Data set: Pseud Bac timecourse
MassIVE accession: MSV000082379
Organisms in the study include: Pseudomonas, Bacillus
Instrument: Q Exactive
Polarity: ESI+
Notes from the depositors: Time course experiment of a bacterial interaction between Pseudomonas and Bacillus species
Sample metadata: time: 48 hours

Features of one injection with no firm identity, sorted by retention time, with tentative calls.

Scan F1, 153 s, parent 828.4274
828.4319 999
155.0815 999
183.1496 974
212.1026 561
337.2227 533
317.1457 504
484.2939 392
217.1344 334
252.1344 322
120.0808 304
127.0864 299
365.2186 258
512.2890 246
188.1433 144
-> Low-mass fragments fit 120.0808 C8H10N+. No formula scored well. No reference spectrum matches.

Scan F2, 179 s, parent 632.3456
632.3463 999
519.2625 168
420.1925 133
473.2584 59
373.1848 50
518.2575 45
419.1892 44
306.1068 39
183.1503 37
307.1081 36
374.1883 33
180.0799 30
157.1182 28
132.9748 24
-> Tentative composition C29H48N6NaO8+. What was isolated is the M+1 isotope of that ion. Estimated probability 0.60.

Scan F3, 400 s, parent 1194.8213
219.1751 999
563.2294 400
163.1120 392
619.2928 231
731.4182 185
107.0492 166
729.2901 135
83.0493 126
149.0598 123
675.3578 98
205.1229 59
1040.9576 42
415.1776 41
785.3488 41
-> Fragment formulas: 731.4182 C44H59O9+, 729.2901 C41H45O12+, 219.1751 C15H23O+, 163.1120 C11H15O+, 107.0492 C7H7O+, 83.0493 C5H7O+. [M+NH4]+ of C73H108O12, probably Antioxidant 1010, CC(C)(C)c1cc(CCC(=O)OCC(COC(=O)CCc2cc(C(C)(C)C)c(O)c(C(C)(C)C)c2)(COC(=O)CCc2cc(C(C)(C)C)c(O)c(C(C)(C)C)c2)COC(=O)CCc2cc(C(C)(C)C)c(O)c(C(C)(C)C)c2)cc(C(C)(C)C)c1O. Estimated probability 0.84.
Candidates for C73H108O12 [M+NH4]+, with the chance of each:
- Antioxidant 1010, CC(C)(C)c1cc(CCC(=O)OCC(COC(=O)CCc2cc(C(C)(C)C)c(O)c(C(C)(C)C)c2)(COC(=O)CCc2cc(C(C)(C)C)c(O)c(C(C)(C)C)c2)COC(=O)CCc2cc(C(C)(C)C)c(O)c(C(C)(C)C)c2)cc(C(C)(C)C)c1O (84%)
- none of these (16%)
